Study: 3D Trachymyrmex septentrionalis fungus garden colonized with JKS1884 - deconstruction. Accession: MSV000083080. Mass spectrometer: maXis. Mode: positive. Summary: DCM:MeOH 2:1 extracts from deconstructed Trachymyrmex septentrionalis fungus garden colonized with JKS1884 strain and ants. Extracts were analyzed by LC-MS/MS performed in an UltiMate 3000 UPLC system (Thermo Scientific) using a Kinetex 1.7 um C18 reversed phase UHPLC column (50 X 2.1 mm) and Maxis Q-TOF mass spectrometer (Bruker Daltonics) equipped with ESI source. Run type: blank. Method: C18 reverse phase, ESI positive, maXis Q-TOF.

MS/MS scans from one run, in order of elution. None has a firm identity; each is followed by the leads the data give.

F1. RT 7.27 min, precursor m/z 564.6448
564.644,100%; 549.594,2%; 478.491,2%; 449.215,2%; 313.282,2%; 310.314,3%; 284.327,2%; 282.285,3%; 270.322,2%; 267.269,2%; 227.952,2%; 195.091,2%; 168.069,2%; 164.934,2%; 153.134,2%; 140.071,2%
Tentative composition C39H82N+. A better scan would help confirm this.

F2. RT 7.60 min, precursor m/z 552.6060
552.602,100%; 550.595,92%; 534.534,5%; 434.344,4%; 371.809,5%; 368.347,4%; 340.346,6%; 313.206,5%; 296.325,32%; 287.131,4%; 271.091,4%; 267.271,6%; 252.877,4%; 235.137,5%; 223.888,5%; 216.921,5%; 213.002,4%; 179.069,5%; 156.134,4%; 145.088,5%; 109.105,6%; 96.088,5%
Likely siloxane background ion. A better scan would help confirm this. Estimated probability 0.93.

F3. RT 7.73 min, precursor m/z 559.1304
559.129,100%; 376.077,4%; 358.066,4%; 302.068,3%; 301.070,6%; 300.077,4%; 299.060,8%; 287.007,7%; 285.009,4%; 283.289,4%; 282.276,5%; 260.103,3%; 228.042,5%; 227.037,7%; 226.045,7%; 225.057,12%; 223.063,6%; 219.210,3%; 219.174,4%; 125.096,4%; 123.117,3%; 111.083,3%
Small ions: 125.096 C8H13O+, 123.117 C9H15+. Formula: undetermined. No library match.

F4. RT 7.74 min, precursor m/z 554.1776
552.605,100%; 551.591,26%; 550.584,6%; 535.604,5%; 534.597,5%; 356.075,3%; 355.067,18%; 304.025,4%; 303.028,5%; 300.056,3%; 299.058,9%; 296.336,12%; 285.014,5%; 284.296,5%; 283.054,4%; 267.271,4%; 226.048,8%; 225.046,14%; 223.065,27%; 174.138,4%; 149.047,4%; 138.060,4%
Likely siloxane background ion. A better scan would help confirm this. Estimated probability 0.93.

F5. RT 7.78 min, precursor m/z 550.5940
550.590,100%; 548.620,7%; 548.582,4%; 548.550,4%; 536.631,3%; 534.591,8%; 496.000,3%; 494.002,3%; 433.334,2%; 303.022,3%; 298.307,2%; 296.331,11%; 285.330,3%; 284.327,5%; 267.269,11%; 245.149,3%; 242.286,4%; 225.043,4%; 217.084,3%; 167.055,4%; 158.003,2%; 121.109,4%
Tentative composition C37H76NO+. A better scan would help confirm this.

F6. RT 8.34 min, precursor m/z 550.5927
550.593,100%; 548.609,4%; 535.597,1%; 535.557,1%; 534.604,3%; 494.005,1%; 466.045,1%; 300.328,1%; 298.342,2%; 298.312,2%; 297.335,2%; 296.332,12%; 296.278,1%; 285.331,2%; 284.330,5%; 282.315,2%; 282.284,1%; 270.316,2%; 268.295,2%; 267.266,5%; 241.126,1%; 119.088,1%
Tentative composition C37H76NO+. A better scan would help confirm this. Estimated probability 0.81.
Peak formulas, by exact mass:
  270.316 C18H40N+
  282.315 C19H40N+
  284.330 C19H42N+
  296.332 C20H42N+
  298.312 C19H40NO+
  300.328 C19H42NO+
  550.593 C37H76NO+ (precursor)

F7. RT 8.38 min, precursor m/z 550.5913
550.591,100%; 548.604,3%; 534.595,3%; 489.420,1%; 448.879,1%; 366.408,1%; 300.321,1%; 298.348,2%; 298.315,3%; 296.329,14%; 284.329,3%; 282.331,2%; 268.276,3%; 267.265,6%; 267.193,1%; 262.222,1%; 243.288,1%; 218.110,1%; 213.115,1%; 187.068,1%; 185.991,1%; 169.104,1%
Tentative composition C37H76NO+. A better scan would help confirm this.

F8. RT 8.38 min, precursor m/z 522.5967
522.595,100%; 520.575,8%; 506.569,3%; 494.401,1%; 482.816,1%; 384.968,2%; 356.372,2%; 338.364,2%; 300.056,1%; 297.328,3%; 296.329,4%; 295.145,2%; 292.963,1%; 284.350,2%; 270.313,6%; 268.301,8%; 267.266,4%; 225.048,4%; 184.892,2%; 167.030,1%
Tentative composition C36H76N+.

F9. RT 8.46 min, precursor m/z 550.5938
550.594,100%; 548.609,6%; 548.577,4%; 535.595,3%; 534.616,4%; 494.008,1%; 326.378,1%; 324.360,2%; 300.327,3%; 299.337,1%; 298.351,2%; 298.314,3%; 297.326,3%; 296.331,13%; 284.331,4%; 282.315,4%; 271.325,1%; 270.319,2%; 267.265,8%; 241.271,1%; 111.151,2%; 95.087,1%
Tentative composition C37H76NO+. A better scan would help confirm this.

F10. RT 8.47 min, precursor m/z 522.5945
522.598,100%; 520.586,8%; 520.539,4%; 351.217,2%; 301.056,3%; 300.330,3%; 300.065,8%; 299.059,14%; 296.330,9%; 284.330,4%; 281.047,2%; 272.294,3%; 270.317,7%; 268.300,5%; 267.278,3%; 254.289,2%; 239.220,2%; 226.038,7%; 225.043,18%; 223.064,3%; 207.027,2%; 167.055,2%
Tentative composition C36H76N+. A better scan would help confirm this.

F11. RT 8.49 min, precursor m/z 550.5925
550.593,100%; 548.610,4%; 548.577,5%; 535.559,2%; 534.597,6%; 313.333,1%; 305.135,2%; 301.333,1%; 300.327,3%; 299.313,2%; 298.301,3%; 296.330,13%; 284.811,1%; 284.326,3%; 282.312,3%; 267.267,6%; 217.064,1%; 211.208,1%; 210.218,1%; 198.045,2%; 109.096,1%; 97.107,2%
Tentative composition C37H76NO+. A better scan would help confirm this.

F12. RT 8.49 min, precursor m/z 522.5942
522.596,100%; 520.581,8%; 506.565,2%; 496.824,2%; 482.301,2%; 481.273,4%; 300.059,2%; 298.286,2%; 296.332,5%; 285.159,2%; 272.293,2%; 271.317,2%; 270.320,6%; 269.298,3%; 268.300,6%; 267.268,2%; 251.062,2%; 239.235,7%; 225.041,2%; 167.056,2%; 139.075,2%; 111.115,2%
Tentative composition C36H76N+. A better scan would help confirm this.

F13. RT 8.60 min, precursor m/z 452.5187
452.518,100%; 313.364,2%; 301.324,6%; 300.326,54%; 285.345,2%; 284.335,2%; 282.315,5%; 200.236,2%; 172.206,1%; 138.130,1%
Tentative composition C31H66N+.

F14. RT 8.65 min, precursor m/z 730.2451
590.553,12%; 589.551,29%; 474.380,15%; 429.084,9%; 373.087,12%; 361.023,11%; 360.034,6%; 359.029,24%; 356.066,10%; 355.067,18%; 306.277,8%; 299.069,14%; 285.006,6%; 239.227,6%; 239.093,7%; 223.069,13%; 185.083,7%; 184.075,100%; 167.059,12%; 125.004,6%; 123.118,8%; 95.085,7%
Small ions: 95.085 C7H11+. Formula: undetermined. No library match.

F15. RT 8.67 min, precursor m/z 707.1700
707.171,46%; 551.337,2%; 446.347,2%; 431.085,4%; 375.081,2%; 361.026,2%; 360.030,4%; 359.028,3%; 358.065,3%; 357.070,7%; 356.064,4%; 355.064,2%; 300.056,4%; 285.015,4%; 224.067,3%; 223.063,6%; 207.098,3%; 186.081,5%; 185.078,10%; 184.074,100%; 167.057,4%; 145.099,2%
Tentative formulas, best first: C34H31N2O15+ (score 0.08, explains 89%). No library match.

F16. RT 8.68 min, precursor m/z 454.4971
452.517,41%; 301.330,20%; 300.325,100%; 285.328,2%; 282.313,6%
Tentative composition C30H64NO+. Estimated probability 0.81.
Peak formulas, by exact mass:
  300.325 C19H42NO+

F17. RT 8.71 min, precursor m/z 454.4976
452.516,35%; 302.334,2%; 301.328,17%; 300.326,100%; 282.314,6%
Tentative composition C30H64NO+. Estimated probability 0.81.
Peak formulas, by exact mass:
  282.314 C19H40N+
  300.326 C19H42NO+

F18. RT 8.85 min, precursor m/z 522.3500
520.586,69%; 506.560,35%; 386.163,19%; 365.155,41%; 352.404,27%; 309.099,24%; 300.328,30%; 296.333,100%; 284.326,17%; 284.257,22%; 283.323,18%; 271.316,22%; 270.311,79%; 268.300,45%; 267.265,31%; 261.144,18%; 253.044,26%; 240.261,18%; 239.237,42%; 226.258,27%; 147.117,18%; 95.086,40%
Small ions: 147.117 C11H15+, 95.086 C7H11+. Formula: undetermined. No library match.

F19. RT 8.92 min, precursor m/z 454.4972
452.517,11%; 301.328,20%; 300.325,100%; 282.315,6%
Tentative composition C30H64NO+. Estimated probability 0.81.
Peak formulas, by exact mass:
  282.315 C19H40N+
  300.325 C19H42NO+

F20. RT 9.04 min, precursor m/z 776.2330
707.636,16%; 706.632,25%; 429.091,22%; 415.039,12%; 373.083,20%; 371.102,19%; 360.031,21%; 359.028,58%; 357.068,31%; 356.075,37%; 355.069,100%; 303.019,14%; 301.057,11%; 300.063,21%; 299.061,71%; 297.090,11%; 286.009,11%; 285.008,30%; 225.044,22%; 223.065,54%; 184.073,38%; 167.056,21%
Likely siloxane background ion. Estimated probability 0.95.

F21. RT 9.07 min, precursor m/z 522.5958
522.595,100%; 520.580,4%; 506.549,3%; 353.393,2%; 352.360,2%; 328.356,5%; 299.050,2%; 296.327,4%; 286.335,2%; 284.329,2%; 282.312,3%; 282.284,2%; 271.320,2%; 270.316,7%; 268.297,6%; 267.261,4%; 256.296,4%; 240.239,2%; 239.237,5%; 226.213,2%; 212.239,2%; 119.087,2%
Composition C36H76N+; not identified further.

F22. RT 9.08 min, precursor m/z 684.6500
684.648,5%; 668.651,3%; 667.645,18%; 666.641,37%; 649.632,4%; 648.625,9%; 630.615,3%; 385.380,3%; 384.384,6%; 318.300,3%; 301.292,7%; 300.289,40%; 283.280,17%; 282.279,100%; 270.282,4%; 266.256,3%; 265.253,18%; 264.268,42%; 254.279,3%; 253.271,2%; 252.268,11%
Tentatively the lipid Cer 42:0;O4 (C42H85NO5, [M+H]+). Estimated probability 0.53.
Peak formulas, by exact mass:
  252.268 C17H34N+
  264.268 C18H34N+
  265.253 C18H33O+
  282.279 C18H36NO+
  300.289 C18H38NO2+
  384.384 C24H50NO2+
  666.641 C42H84NO4+ (loss of H2O)
  684.648 C42H86NO5+ (precursor)
